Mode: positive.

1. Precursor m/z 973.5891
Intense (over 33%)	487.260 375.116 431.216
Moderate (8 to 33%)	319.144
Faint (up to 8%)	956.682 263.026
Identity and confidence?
Best ion formula, uncertain: C58H87O8P2+. A better scan would help confirm this. Observed at 633 s.
Chance of each structure for C29H43O4P [2M+H]+: CC(C)(C)c1cc2c(c(C(C)(C)C)c1)OP(=O)(O)Oc1c(cc(C(C)(C)C)cc1C(C)(C)C)C2 30%; none of these 70%

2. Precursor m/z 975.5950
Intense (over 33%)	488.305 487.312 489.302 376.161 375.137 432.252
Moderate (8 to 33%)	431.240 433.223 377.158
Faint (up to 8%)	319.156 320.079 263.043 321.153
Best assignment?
Best ion formula, uncertain: C58H87O8P2+. The selected precursor is its M+2 isotope peak. Observed at 640 s.

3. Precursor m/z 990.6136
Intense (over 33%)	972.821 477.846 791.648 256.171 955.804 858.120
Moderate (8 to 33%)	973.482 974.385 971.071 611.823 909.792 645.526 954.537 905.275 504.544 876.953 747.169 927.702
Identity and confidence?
Best ion formula, uncertain: C58H90NO8P2+. Another ion of the same compound would help confirm this. Some main peaks are unassigned, so the spectrum may be mixed. Observed at 652 s.

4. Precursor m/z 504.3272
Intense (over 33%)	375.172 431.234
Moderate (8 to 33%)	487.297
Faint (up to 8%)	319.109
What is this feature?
Best ion formula, uncertain: C29H47NO4P+. Observed at 656 s.
Chance of each structure for C29H43O4P [M+NH4]+: CC(C)(C)c1cc2c(c(C(C)(C)C)c1)OP(=O)(O)Oc1c(cc(C(C)(C)C)cc1C(C)(C)C)C2 29%; none of these 71%
Peak assignments: 319.109 C17H20O4P+; 375.172 C21H28O4P+; 431.234 C25H36O4P+ (loss of C4H11N); 487.297 C29H44O4P+ (loss of NH3)

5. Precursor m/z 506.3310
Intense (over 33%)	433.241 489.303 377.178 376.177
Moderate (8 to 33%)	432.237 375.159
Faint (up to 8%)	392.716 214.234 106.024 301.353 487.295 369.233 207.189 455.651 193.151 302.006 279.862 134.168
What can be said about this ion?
Mass differences fit NH3 to 489.303. Observed at 691 s.

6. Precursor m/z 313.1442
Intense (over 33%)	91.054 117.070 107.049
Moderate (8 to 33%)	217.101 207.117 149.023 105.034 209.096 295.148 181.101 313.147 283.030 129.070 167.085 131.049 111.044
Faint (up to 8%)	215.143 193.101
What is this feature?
Best ion formula, uncertain: C19H21O4+. Observed at 693 s.
Peak assignments: 91.054 C7H7+; 105.034 C7H5O+; 107.049 C7H7O+; 111.044 C6H7O2+; 117.070 C9H9+; 129.070 C10H9+; 131.049 C9H7O+; 149.023 C8H5O3+; 167.085 C13H11+; 181.101 C14H13+; 193.101 C15H13+; 207.117 C16H15+; 209.096 C15H13O+; 215.143 C15H19O+ (loss of C4H2O3); 217.101 C17H13+ (loss of C2H8O4); 313.147 precursor

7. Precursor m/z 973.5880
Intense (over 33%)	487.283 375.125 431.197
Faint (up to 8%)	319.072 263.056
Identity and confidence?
Best ion formula, uncertain: C58H87O8P2+. A better scan would help confirm this. Observed at 695 s.

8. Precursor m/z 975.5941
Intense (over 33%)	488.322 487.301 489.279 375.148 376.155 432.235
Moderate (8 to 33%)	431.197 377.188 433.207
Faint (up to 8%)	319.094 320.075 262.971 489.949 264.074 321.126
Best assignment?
Best ion formula, uncertain: C58H87O8P2+. The selected precursor is its M+2 isotope peak. Observed at 700 s.

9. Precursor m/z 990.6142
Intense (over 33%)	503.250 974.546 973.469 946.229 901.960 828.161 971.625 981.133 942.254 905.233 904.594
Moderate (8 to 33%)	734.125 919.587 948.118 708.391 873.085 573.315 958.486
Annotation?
Best ion formula, uncertain: C58H90NO8P2+. Another ion of the same compound would help confirm this. Observed at 713 s.

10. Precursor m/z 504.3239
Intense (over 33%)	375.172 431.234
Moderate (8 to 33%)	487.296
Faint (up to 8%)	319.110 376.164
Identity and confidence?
Best ion formula, uncertain: C29H47NO4P+. Observed at 718 s.
Chance of each structure for C29H43O4P [M+NH4]+: CC(C)(C)c1cc2c(c(C(C)(C)C)c1)OP(=O)(O)Oc1c(cc(C(C)(C)C)cc1C(C)(C)C)C2 38%; none of these 62%
Peak assignments: 319.110 C17H20O4P+; 375.172 C21H28O4P+; 431.234 C25H36O4P+ (loss of C4H11N); 487.296 C29H44O4P+ (loss of NH3)

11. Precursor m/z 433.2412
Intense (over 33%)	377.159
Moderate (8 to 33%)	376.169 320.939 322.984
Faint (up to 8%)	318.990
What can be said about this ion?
Best ion formula, uncertain: C28H34ClN2+. A better scan would help confirm this. Some main peaks are unassigned, so the spectrum may be mixed. Observed at 726 s.

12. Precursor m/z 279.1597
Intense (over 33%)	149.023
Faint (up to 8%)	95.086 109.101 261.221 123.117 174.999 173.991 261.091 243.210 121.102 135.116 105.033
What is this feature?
C16H23O4+; most likely C16H22O4 as [M+H]+. No structure assigned. Class: Benzene and substituted derivatives. Observed at 728 s.
Chance of each structure for C16H22O4 [M+H]+: Dibutyl phthalate, CCCCOC(=O)c1ccccc1C(=O)OCCCC 30%; Diisobutyl phthalate, CC(C)COC(=O)c1ccccc1C(=O)OCC(C)C 7%; MEHP, CCCCC(CC)COC(=O)c1ccccc1C(=O)O 5%; none of these 58%
Peak assignments: 95.086 C7H11+; 109.101 C8H13+; 123.117 C9H15+; 149.023 C8H5O3+

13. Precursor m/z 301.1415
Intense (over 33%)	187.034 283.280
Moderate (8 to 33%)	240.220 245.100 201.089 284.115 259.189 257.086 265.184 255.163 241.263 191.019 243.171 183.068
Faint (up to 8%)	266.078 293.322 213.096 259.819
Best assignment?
Composition C16H22NaO4+; not identified further. A better scan would help confirm this. Observed at 737 s.

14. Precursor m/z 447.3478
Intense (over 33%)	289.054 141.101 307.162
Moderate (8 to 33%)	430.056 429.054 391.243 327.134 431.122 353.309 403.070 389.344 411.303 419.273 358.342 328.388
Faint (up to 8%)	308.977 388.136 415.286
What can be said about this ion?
Best ion formula, uncertain: C28H47O4+. A better scan would help confirm this. Some main peaks are unassigned, so the spectrum may be mixed. Observed at 743 s.

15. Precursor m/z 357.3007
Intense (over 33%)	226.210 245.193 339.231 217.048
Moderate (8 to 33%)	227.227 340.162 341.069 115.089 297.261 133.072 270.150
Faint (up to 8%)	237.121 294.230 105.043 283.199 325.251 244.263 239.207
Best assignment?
Best ion formula, uncertain: C21H41O4+. A better scan would help confirm this. Some main peaks are unassigned, so the spectrum may be mixed. Observed at 746 s.

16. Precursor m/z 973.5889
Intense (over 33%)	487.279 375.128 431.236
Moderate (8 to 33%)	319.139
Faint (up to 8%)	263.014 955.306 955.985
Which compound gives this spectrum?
Best ion formula, uncertain: C58H87O8P2+. A better scan would help confirm this. Observed at 783 s.
Chance of each structure for C29H43O4P [2M+H]+: CC(C)(C)c1cc2c(c(C(C)(C)C)c1)OP(=O)(O)Oc1c(cc(C(C)(C)C)cc1C(C)(C)C)C2 30%; none of these 70%
Peak assignments: 375.128 C20H25O3P2+

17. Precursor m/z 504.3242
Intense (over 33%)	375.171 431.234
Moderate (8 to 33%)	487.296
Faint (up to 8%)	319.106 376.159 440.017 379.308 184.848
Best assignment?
Best ion formula, uncertain: C29H47NO4P+. Observed at 785 s.
Chance of each structure for C29H43O4P [M+NH4]+: CC(C)(C)c1cc2c(c(C(C)(C)C)c1)OP(=O)(O)Oc1c(cc(C(C)(C)C)cc1C(C)(C)C)C2 38%; none of these 62%
Peak assignments: 375.171 C21H28O4P+; 431.234 C25H36O4P+ (loss of C4H11N); 487.296 C29H44O4P+ (loss of NH3)

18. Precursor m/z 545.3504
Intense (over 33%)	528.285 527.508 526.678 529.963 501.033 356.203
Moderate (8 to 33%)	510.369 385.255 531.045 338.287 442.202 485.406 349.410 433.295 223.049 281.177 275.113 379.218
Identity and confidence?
Best ion formula, uncertain: C31H50N2O4P+. Another ion of the same compound would help confirm this. Some main peaks are unassigned, so the spectrum may be mixed. Observed at 786 s.

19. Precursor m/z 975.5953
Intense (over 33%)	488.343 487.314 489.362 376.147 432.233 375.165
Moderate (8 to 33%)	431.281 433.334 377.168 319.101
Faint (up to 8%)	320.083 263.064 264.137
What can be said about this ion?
Best ion formula, uncertain: C58H87O8P2+. The selected precursor is its M+2 isotope peak. Observed at 797 s.

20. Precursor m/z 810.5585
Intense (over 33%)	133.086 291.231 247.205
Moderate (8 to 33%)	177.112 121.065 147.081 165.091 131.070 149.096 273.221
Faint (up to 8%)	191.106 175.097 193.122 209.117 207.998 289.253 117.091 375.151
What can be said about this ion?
Tentatively CCCCCCCCCc1ccc(OCCOCCOCCOCCOCCOCCOCCOCCOCCOCCOCCOCCOCCO)cc1 or a related isomer (C41H76O14, [M+NH4]+). Class: Phenol ethers. Observed at 815 s.
Chance of each structure for C41H76O14 [M+NH4]+: CCCCCCCCCc1ccc(OCCOCCOCCOCCOCCOCCOCCOCCOCCOCCOCCOCCOCCO)cc1 38%; CCC(C)CCC(CC)c1ccc(OCCOCCOCCOCCOCCOCCOCCOCCOCCOCCOCCOCCOCCO)cc1 6%; CCCCCCC(C)(C)c1ccc(OCCOCCOCCOCCOCCOCCOCCOCCOCCOCCOCCOCCOCCO)cc1 5%; CCCCCC(C)(CC)c1ccc(OCCOCCOCCOCCOCCOCCOCCOCCOCCOCCOCCOCCOCCO)cc1 4%; none of these 47%
Peak assignments: 117.091 C6H13O2+; 121.065 C8H9O+; 131.070 C6H11O3+; 133.086 C6H13O3+; 147.081 C10H11O+; 149.096 C10H13O+; 165.091 C10H13O2+; 175.097 C8H15O4+; 177.112 C8H17O4+; 191.106 C12H15O2+; 193.122 C12H17O2+; 209.117 C12H17O3+; 247.205 C17H27O+; 273.221 C19H29O+; 289.253 C20H33O+; 291.231 C19H31O2+; 375.151 C13H27O12+

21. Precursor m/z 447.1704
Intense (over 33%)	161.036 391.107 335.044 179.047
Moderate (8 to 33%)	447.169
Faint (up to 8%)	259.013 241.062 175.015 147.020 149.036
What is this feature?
Tentative formulas, best first: C20H33O7P2+ 0.39. Mass differences fit C4H8 to 391.107. Observed at 823 s.

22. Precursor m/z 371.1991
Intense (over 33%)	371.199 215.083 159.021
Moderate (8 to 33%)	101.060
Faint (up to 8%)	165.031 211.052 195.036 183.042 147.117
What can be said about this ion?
Likely metal adduct ion. Observed at 825 s.

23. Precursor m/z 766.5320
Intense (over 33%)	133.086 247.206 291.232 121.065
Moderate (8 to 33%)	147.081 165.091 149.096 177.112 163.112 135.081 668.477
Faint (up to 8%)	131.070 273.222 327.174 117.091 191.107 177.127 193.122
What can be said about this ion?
Tentatively CCCCCCCCCc1ccc(OCCOCCOCCOCCOCCOCCOCCOCCOCCOCCOCCOCCO)cc1 or a related isomer (C39H72O13, [M+NH4]+). Class: Phenol ethers. Observed at 825 s.
Chance of each structure for C39H72O13 [M+NH4]+: CCCCCCCCCc1ccc(OCCOCCOCCOCCOCCOCCOCCOCCOCCOCCOCCOCCO)cc1 36%; CCC(C)CCC(CC)c1ccc(OCCOCCOCCOCCOCCOCCOCCOCCOCCOCCOCCOCCO)cc1 4%; CCCCCCC(C)(C)c1ccc(OCCOCCOCCOCCOCCOCCOCCOCCOCCOCCOCCOCCO)cc1 3%; none of these 57%
Peak assignments: 121.065 C8H9O+; 131.070 C6H11O3+; 133.086 C6H13O3+; 135.081 C9H11O+; 147.081 C10H11O+; 149.096 C10H13O+; 163.112 C11H15O+; 165.091 C10H13O2+; 177.112 C8H17O4+; 247.206 C17H27O+; 273.222 C19H29O+; 291.232 C19H31O2+; 327.174 C24H23O+

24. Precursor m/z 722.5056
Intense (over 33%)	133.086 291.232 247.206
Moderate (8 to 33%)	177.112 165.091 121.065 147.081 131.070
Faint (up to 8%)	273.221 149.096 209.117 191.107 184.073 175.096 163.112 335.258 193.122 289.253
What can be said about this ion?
Tentatively CCCCCCCCCc1ccc(OCCOCCOCCOCCOCCOCCOCCOCCOCCOCCOCCO)cc1 or a related isomer (C37H68O12, [M+NH4]+). Class: Phenol ethers. Observed at 828 s.
Chance of each structure for C37H68O12 [M+NH4]+: CCCCCCCCCc1ccc(OCCOCCOCCOCCOCCOCCOCCOCCOCCOCCOCCO)cc1 34%; CCCCCCC(C)(C)c1ccc(OCCOCCOCCOCCOCCOCCOCCOCCOCCOCCOCCO)cc1 5%; CCC(C)CCC(CC)c1ccc(OCCOCCOCCOCCOCCOCCOCCOCCOCCOCCOCCO)cc1 5%; CCCCCC(C)(CC)c1ccc(OCCOCCOCCOCCOCCOCCOCCOCCOCCOCCOCCO)cc1 4%; none of these 52%
Peak assignments: 121.065 C8H9O+; 131.070 C6H11O3+; 133.086 C6H13O3+; 147.081 C10H11O+; 149.096 C10H13O+; 163.112 C11H15O+; 165.091 C10H13O2+; 175.096 C8H15O4+; 177.112 C8H17O4+; 191.107 C12H15O2+; 209.117 C12H17O3+; 247.206 C17H27O+; 273.221 C19H29O+; 291.232 C19H31O2+

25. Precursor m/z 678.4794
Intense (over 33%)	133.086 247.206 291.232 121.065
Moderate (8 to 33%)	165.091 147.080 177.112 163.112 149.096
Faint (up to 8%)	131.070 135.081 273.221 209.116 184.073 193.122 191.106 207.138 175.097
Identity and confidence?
Tentatively CCCCCCCCCc1ccc(OCCOCCOCCOCCOCCOCCOCCOCCOCCOCCO)cc1 or a related isomer (C35H64O11, [M+NH4]+). Class: Phenol ethers. Observed at 832 s.
Chance of each structure for C35H64O11 [M+NH4]+: CCCCCCCCCc1ccc(OCCOCCOCCOCCOCCOCCOCCOCCOCCOCCO)cc1 27%; CC(C)CC(C)CC(C)c1ccc(OCCOCCOCCOCCOCCOCCOCCOCCOCCOCCO)cc1 6%; CCC(C)CCC(CC)c1ccc(OCCOCCOCCOCCOCCOCCOCCOCCOCCOCCO)cc1 6%; CCCCCCC(C)(C)c1ccc(OCCOCCOCCOCCOCCOCCOCCOCCOCCOCCO)cc1 4%; CC(C)CCCCCCc1ccc(OCCOCCOCCOCCOCCOCCOCCOCCOCCOCCO)cc1 3%; none of these 54%
Peak assignments: 121.065 C8H9O+; 131.070 C6H11O3+; 133.086 C6H13O3+; 135.081 C9H11O+; 147.080 C10H11O+; 149.096 C10H13O+; 163.112 C11H15O+; 165.091 C10H13O2+; 177.112 C8H17O4+; 209.116 C12H17O3+; 247.206 C17H27O+; 273.221 C19H29O+; 291.232 C19H31O2+

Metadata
Source: Homo sapiens
Mass spectrometer: LTQ Orbitrap Velos
Preparation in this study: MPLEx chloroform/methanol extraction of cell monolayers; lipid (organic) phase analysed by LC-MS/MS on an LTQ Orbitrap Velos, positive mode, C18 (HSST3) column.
Time: 12 h
Extract: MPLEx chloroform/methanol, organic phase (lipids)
Material: cultured lung cells, lipid extract
Strain: Calu-3
Method: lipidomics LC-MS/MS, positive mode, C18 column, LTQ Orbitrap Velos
Treatment: mock infection
Study: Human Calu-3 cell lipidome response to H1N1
